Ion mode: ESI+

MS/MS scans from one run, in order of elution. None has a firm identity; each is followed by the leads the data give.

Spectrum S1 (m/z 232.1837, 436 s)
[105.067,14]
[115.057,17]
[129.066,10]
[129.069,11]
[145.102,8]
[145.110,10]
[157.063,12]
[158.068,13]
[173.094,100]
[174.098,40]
Low-mass fragments fit 145.102 C11H13+.

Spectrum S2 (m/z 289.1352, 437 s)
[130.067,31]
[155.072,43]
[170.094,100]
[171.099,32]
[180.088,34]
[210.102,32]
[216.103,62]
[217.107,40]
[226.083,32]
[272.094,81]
Unassigned.

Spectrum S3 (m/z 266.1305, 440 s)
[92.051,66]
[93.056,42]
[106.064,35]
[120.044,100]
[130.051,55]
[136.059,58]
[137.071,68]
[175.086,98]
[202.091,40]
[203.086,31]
Candidate ion formulas, none certain: C16H16N3O+ (72% of fragment height). If right, neutral C16H15N3O, [M+H]+. Under C16H16N3O+: fragments: 175.086 C10H11N2O+, 137.071 C7H9N2O+, 120.044 C7H6NO+, 106.064 C7H8N+, 92.051 C6H6N+.

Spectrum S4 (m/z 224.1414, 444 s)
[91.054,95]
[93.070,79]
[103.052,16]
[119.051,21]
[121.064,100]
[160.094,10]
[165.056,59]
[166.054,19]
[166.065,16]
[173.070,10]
Candidate ion formulas, none certain: C11H18N3O2+ (59% of fragment height). Low-mass fragments fit 93.070 C7H9+.

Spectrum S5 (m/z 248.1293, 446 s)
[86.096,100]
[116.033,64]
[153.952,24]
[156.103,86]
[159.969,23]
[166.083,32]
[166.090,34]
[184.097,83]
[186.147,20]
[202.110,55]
Candidate ion formulas, none certain: C14H18NO3+ (37% of fragment height). If right, neutral C14H17NO3, [M+H]+. Under C14H18NO3+: fragment formulas: 184.097 C9H14NO3+, 156.103 C8H14NO2+, 116.033 C4H6NO3+, 86.096 C5H12N+.

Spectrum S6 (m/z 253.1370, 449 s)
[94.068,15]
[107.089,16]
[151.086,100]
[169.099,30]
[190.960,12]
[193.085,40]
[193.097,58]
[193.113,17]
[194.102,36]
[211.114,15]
Losses from the precursor: C2H4O2 to 193.113.

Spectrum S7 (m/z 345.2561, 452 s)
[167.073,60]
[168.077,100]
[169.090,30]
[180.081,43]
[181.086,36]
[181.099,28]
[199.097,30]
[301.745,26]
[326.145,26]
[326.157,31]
No annotation.

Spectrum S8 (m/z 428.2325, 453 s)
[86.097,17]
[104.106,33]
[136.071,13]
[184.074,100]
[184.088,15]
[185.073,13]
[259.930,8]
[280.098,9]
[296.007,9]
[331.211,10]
Low-mass fragments fit 104.106 C5H14NO+, 86.097 C5H12N+. Possible markers: 104.106 (choline).

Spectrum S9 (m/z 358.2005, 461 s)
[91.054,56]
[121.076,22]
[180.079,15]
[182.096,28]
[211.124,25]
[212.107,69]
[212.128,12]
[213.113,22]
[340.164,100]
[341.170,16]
Candidate ion formulas, none certain: C16H28N3O6+ (96% of fragment height).

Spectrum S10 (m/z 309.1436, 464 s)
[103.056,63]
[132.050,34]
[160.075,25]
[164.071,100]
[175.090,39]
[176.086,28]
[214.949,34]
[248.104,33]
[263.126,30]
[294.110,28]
Unknown.

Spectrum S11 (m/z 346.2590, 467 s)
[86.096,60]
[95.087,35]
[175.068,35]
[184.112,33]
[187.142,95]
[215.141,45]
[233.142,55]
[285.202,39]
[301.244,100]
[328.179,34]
Low-mass fragments fit 95.087 C7H11+, 86.096 C5H12N+. Possible markers: 86.096 (leucine or isoleucine immonium).

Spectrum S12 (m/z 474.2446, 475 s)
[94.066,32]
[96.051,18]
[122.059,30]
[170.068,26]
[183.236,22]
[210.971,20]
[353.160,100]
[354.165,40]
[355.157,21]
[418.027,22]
Low-mass fragments fit 94.066 C6H8N+.

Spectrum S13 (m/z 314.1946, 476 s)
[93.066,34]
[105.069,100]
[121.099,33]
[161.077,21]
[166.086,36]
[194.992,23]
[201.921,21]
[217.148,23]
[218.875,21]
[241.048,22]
Unassigned.

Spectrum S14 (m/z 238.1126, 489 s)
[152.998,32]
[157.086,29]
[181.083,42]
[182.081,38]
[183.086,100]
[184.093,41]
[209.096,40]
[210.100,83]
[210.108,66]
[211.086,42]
Unknown.

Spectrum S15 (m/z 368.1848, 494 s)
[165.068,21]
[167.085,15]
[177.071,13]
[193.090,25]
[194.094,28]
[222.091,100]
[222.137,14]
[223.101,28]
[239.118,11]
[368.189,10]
Candidate ion formulas, none certain: C17H26N3O6+ (96% of fragment height).

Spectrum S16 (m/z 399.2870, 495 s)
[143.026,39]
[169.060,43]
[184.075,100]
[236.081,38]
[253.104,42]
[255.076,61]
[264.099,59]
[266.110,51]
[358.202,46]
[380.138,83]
Not annotated.

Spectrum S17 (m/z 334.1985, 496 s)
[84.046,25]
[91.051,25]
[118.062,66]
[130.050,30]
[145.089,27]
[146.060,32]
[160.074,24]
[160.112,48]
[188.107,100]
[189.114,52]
Low-mass fragments fit 84.046 C4H6NO+. Possible markers: 84.046 (glutamate or glutamine fragment).

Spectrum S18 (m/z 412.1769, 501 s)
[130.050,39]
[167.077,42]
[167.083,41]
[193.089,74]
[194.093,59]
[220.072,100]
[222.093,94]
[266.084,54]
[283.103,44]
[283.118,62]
Candidate ion formulas, none certain: C23H26NO6+ (91% of fragment height).

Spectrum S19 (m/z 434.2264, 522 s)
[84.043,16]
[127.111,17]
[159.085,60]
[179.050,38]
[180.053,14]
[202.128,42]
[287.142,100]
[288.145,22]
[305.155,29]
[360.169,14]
Best ion formula, uncertain: C23H32NO7+. This scan alone may not settle the call. (p = 0.58).
Annotated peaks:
- 305.155 C21H21O2+
- 287.142 C21H19O+
- 179.050 C13H7O+
- 127.111 C8H15O+
- 84.043 C4H6NO+

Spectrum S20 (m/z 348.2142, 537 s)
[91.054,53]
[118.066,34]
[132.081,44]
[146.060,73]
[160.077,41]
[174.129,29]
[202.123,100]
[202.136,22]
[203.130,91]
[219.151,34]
Candidate ion formulas, none certain: C15H30N3O6+ (100% of fragment height).

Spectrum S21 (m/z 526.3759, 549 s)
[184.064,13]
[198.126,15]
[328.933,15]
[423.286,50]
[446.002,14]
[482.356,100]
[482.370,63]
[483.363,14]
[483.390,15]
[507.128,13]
Losses from the precursor: HNCO to 483.363.

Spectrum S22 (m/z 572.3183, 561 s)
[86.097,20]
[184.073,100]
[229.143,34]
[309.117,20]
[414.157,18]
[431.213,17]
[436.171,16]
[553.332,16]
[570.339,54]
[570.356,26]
Low-mass fragments fit 86.097 C5H12N+.

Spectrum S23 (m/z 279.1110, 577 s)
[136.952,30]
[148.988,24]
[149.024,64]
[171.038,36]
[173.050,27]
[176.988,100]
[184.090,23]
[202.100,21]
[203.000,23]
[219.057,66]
Not annotated.

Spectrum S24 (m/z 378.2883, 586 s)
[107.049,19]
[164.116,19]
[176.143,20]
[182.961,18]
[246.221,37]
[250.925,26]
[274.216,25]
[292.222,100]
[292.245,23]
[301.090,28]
Candidate ion formulas, none certain: C19H40NO6+ (37% of fragment height).

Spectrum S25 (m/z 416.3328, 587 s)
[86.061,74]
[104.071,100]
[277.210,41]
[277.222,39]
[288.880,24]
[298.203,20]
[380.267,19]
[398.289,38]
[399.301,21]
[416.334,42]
Losses from the precursor: NH3 to 399.301. Low-mass fragments fit 104.071 C4H10NO2+, 86.061 C4H8NO+.

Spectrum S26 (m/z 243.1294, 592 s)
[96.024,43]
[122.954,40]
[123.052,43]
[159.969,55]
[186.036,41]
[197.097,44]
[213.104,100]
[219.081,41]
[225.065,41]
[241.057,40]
No confident match or formula.

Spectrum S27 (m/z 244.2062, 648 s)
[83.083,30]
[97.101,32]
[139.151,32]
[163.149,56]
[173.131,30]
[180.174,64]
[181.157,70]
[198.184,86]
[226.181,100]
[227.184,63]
Low-mass fragments fit 163.149 C12H19+, 97.101 C7H13+.

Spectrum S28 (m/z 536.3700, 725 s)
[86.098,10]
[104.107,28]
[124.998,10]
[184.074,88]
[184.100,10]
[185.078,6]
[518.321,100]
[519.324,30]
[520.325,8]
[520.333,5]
The ion is C27H55NO7P+. This scan alone may not settle the call. Some main peaks are unassigned, so the spectrum may be mixed.

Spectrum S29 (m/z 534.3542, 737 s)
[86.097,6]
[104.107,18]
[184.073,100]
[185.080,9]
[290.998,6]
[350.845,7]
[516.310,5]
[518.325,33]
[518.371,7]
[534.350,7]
C27H53NO7P+; most likely C27H52NO7P as [M+H]+. No structure assigned. This scan alone may not settle the call. (p = 0.72).
Annotated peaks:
- 534.350 precursor
- 518.325 C26H49NO7P+
- 185.080 C9H13O4+
- 184.073 C5H15NO4P+
- 104.107 C5H14NO+
- 86.097 C5H12N+

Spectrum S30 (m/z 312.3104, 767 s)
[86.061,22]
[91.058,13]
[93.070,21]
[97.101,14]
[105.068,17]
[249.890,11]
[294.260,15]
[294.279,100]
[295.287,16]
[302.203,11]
Low-mass fragments fit 97.101 C7H13+, 93.070 C7H9+, 86.061 C4H8NO+.

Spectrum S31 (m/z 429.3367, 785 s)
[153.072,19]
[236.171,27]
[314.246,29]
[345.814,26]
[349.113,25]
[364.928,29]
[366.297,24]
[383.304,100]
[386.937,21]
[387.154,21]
Candidate ion formulas, none certain: C23H45N2O5+ (44% of fragment height).

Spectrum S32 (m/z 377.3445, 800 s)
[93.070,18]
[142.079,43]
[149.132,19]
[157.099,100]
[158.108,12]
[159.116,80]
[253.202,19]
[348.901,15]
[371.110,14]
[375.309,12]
Unassigned.

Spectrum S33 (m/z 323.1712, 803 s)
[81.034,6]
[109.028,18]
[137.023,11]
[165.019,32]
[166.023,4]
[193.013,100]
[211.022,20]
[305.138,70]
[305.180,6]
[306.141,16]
Candidate ion formulas, none certain: C15H23N4O4+ (67% of fragment height).

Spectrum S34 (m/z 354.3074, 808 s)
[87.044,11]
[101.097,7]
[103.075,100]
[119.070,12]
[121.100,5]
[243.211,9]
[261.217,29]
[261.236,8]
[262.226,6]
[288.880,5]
Candidate ion formulas, none certain: C21H40NO3+ (57% of fragment height). Low-mass fragments fit 119.070 C5H11O3+, 87.044 C4H7O2+.
